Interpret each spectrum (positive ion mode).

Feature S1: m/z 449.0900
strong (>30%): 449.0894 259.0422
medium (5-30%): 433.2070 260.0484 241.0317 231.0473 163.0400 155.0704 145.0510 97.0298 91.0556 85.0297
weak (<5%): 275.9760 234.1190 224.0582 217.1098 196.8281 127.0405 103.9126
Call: Tentatively COC(=O)C1OC(OC2(C(=O)OC)OC(C(=O)OC)C(O)C2O)C(O)C(O)C1O or a related isomer (C15H22O14, [M+Na]+). Estimated probability 0.51. Observed at 54 s.
Ranked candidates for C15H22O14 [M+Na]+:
- 0.28 COC(=O)C1OC(OC2(C(=O)OC)OC(C(=O)OC)C(O)C2O)C(O)C(O)C1O
- 0.05 COC1C(C(=O)O)OC(OC2C(C(=O)O)OC(O)C(O)C2OC(C)=O)C(O)C1O (in silico)
- 0.67 other
Annotated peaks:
- m/z 155.0704 C8H11O3+
- m/z 163.0400 C9H7O3+
- m/z 231.0473 C7H12NaO7+
- m/z 241.0317 C8H10NaO7+
- m/z 259.0422 C8H12NaO8+ (loss of C7H10O6)
- m/z 449.0894 precursor

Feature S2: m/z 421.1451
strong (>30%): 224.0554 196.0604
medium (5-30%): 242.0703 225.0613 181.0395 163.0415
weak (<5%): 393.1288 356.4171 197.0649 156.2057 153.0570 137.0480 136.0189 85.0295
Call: [M+NH4]+ of C16H21NO11; probably COc1ccc2c(c1OC)OC(OC1OC(CO)C(O)C(O)C1O)C(=O)N2O or a near isomer. Estimated probability 0.71. Observed at 55 s.
Ranked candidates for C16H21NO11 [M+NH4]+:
- 0.71 COc1ccc2c(c1OC)OC(OC1OC(CO)C(O)C(O)C1O)C(=O)N2O
- 0.29 other
Annotated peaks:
- m/z 196.0604 C9H10NO4+
- m/z 224.0554 C10H10NO5+ (loss of C6H15NO6)
- m/z 242.0703 C13H10N2O3+•

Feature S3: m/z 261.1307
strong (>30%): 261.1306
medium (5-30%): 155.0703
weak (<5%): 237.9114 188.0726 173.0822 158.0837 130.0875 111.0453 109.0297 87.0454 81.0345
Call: [M+Na]+ of C10H22O6, probably pentaethylene glycol, OCCOCCOCCOCCOCCO. Likely class: Organooxygen compounds. Another ion of the same compound would help confirm this. Estimated probability 0.81. Observed at 54 s.
Annotated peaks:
- m/z 81.0345 C5H5O+ (loss of C5H17NaO5)
- m/z 155.0703 C8H11O3+ (loss of C2H11NaO3)
- m/z 173.0822 C8H13O4+ (loss of C2H9NaO2)
- m/z 261.1306 precursor

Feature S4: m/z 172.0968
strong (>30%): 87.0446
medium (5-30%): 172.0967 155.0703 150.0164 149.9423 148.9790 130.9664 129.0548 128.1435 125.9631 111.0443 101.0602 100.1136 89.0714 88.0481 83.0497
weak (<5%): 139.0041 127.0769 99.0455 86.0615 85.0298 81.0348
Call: Ion formula probably C8H14NO3+. Estimated probability 0.80. Observed at 55 s.
Annotated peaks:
- m/z 83.0497 C5H7O+ (loss of C3H7NO2)
- m/z 87.0446 C4H7O2+ (loss of C4H7NO)
- m/z 101.0602 C5H9O2+ (loss of C3H5NO)
- m/z 111.0443 C6H7O2+ (loss of C2H7NO)
- m/z 129.0548 C6H9O3+ (loss of C2H5N)
- m/z 155.0703 C8H11O3+ (loss of NH3)
- m/z 172.0967 precursor

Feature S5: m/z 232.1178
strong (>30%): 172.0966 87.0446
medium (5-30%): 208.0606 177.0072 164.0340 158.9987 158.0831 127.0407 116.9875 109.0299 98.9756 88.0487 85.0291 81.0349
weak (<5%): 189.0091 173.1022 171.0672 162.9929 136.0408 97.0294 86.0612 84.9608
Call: Ion formula probably C10H18NO5+. This scan alone may not settle the call. Estimated probability 0.79. Observed at 55 s.
Ranked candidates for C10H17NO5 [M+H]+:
- 0.14 2-[acetyl(2-acetyloxyethyl)amino]ethyl acetate, CC(=O)OCCN(CCOC(C)=O)C(C)=O
- 0.86 other
Annotated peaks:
- m/z 85.0291 C4H5O2+ (loss of C6H13NO3)
- m/z 87.0446 C4H7O2+ (loss of C6H11NO3)
- m/z 172.0966 C8H14NO3+ (loss of C2H4O2)

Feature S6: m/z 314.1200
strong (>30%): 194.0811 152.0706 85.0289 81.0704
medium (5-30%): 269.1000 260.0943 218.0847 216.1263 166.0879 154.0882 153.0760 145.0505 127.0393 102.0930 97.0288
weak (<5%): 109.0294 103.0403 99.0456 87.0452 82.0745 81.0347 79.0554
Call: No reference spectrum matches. No formula scored well. Neutral losses: CH3NO to 269.1000. Fragments with one fitting formula: 127.0393 C6H7O3+, 97.0288 C5H5O2+, 85.0289 C4H5O2+, 81.0704 C6H9+. Observed at 55 s.

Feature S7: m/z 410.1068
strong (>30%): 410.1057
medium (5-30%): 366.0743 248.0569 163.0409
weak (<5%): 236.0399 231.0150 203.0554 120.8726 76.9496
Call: Ion C16H21NNaO10+, likely [M+Na]+ of C16H21NO10; structure open. This scan alone may not settle the call. Estimated probability 0.73. Observed at 55 s.
Ranked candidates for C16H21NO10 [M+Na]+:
- 0.30 COc1ccc2c(c1OC)OC(OC1OC(CO)C(O)C(O)C1O)C(=O)N2
- 0.70 other
Annotated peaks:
- m/z 203.0554 C8H11O6+
- m/z 231.0150 C8H7O8+ (loss of C8H14NNaO2)
- m/z 236.0399 C7H10NO8+ (loss of C9H11NaO2)
- m/z 248.0569 C12H10NO5+ (loss of C4H11NaO5)
- m/z 410.1057 precursor

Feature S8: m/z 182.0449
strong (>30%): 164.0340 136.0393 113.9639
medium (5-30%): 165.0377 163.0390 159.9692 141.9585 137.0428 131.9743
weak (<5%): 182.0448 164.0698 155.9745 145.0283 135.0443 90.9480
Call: [M+H]+ of C8H7NO4, probably DIBOA, O=C1C(O)Oc2ccccc2N1O. Estimated probability 0.76. Observed at 55 s.
Ranked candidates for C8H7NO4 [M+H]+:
- 0.76 DIBOA, O=C1C(O)Oc2ccccc2N1O
- 0.04 O=C1Nc2ccc(O)cc2OC1O
- 0.20 other
Annotated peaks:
- m/z 136.0393 C7H6NO2+ (loss of CH2O2)
- m/z 164.0340 C8H6NO3+ (loss of H2O)
- m/z 182.0448 precursor

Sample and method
Source: Zea mays
Mass spectrometer: Q-Exactive
Method: Q-Exactive LC-MS/MS
Health: infected
Dataset: 3D-Maize I
Accession: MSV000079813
